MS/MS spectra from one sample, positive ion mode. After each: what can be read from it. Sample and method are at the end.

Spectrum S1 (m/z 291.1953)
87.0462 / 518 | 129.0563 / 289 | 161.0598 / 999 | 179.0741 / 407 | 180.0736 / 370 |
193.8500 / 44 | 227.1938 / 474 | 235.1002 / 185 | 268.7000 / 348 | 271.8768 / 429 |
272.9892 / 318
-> [M+H]+ of C18H26O3; a weak lead is Octinoxate, CCCCC(CC)COC(=O)C=Cc1ccc(OC)cc1 or something close to it. Much of the strong signal is not assigned to this ion. RT = 4.5 min

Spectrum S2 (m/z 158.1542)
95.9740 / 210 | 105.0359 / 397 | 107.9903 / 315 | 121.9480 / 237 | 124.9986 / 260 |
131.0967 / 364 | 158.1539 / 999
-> Best ion formula, uncertain: C9H20NO+. Much of the strong signal is not assigned to this ion. RT = 4.5 min

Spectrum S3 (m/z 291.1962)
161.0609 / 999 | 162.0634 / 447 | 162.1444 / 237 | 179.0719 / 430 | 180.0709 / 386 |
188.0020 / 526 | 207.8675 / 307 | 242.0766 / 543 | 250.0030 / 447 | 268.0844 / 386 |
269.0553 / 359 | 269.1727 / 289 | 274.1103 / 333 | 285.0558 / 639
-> [M+H]+ of C18H26O3; a weak lead is Octinoxate, CCCCC(CC)COC(=O)C=Cc1ccc(OC)cc1 or something close to it. Much of the strong signal is not assigned to this ion. RT = 4.6 min

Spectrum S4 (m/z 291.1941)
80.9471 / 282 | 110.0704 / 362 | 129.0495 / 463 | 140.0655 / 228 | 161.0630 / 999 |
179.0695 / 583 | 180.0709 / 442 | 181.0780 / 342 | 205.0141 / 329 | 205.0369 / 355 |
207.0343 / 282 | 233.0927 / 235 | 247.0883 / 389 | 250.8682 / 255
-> Best ion formula, uncertain: C18H27O3+. Much of the strong signal is not assigned to this ion. RT = 4.6 min

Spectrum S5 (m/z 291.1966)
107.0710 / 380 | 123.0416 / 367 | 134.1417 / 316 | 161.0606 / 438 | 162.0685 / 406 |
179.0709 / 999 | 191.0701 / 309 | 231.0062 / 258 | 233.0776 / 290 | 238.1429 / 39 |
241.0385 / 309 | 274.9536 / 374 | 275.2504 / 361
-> [M+H]+ of C18H26O3; a weak lead is Octinoxate, CCCCC(CC)COC(=O)C=Cc1ccc(OC)cc1 or something close to it. (p = 0.61). RT = 4.6 min.
Possible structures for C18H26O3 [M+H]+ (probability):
- Octinoxate, CCCCC(CC)COC(=O)C=Cc1ccc(OC)cc1: 44%
- octyl 3-(4-methoxyphenyl)prop-2-enoate, CCCCCCCCOC(=O)C=Cc1ccc(OC)cc1: 9%
- octyl 2-methoxy-3-phenylprop-2-enoate, CCCCCCCCOC(=O)C(=Cc1ccccc1)OC: 5%
- other: 42%
Peak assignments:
- m/z 107.0710 C4H11O3+ (C14H16 lost)
- m/z 161.0606 C10H9O2+ (C8H18O lost)
- m/z 179.0709 C10H11O3+ (C8H16 lost)
- m/z 191.0701 C11H11O3+ (C7H16 lost)

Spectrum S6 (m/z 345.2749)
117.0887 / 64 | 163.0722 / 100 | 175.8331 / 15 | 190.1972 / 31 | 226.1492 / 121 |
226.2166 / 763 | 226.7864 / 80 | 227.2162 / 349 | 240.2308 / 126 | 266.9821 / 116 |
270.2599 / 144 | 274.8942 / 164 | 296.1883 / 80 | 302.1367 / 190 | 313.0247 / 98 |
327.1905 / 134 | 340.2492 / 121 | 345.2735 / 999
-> Best ion formula, uncertain: C18H37N2O4+. A better scan would help confirm this. RT = 4.7 min

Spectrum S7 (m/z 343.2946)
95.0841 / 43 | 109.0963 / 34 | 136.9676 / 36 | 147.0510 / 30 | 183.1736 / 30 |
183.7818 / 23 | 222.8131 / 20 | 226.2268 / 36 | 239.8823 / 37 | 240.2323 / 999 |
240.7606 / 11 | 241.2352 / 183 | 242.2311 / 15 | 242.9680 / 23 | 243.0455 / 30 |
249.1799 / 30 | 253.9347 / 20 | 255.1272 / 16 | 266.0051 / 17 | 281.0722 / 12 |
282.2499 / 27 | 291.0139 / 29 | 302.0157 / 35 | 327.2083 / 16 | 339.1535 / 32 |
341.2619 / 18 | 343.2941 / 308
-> The ion is C19H39N2O3+. Likely class: Carboxylic acids and derivatives. A better scan would help confirm this. (p = 0.98). RT = 4.8 min.
Peak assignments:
- m/z 95.0841 C7H11+
- m/z 240.2323 C15H30NO+ (C4H9NO2 lost)
- m/z 343.2941 C19H39N2O3+ precursor

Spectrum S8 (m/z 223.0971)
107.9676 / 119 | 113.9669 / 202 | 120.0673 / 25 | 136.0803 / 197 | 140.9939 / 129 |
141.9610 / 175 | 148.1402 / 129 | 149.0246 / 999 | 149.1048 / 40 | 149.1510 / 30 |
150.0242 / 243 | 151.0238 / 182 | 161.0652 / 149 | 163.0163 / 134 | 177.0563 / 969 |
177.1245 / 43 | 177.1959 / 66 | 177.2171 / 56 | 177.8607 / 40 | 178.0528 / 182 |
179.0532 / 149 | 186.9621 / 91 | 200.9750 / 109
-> Ion C12H15O4+, likely [M+H]+ of C12H14O4; structure open. RT = 4.9 min

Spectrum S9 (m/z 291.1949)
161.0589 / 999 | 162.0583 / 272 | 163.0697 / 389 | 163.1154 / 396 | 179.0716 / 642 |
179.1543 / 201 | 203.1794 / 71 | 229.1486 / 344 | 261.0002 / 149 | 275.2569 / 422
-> [M+H]+ of C18H26O3; a weak lead is Octinoxate, CCCCC(CC)COC(=O)C=Cc1ccc(OC)cc1 or something close to it. Much of the strong signal is not assigned to this ion. RT = 5.0 min

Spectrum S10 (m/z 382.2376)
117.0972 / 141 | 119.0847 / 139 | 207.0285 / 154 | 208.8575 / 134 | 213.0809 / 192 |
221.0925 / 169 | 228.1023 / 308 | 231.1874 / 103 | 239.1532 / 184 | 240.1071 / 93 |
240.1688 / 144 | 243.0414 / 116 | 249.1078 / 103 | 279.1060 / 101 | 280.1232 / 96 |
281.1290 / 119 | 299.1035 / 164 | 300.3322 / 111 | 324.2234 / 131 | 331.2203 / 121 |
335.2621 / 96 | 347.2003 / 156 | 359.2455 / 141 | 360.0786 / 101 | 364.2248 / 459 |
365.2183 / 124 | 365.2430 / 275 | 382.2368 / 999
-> Best ion formula, uncertain: C24H32NO3+. Much of the strong signal is not assigned to this ion. RT = 5.0 min

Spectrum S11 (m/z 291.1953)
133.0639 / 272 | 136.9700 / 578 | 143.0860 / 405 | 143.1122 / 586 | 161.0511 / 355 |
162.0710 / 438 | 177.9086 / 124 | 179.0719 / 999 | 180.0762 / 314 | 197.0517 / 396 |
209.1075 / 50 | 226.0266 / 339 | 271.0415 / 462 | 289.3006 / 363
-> Best ion formula, uncertain: C18H27O3+. Much of the strong signal is not assigned to this ion. RT = 5.0 min

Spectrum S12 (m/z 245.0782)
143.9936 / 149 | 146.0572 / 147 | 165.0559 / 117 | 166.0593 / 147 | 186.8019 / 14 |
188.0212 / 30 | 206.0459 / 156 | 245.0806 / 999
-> The ion is C12H14NaO4+. Another ion of the same compound would help confirm this. (p = 0.91). RT = 5.1 min.
Peak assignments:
- m/z 165.0559 C9H9O3+ (C3H5NaO lost)
- m/z 245.0806 C12H14NaO4+ precursor

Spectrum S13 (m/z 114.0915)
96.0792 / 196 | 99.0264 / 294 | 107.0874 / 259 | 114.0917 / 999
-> Ion C6H12NO+, likely [M+H]+ of C6H11NO; structure open. RT = 5.3 min

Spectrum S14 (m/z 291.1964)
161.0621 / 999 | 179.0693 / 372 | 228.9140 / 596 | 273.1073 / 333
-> Best ion formula, uncertain: C18H27O3+. Much of the strong signal is not assigned to this ion. RT = 5.3 min

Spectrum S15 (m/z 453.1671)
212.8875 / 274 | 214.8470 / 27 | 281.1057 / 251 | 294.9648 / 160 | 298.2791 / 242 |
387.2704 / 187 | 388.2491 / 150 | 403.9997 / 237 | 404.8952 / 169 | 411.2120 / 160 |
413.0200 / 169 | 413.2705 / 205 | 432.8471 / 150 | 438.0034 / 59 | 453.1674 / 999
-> Best ion formula, uncertain: C24H30KO6+. Another ion of the same compound would help confirm this. Much of the strong signal is not assigned to this ion. RT = 5.4 min

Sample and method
Source given for the study: Homo sapiens
Acquired on: maXis
Study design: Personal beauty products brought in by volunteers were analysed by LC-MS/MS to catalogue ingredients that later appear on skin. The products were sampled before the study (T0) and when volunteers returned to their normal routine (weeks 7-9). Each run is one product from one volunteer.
Material: personal beauty product
Method: UPLC-Q-TOF maXis positive mode
Study: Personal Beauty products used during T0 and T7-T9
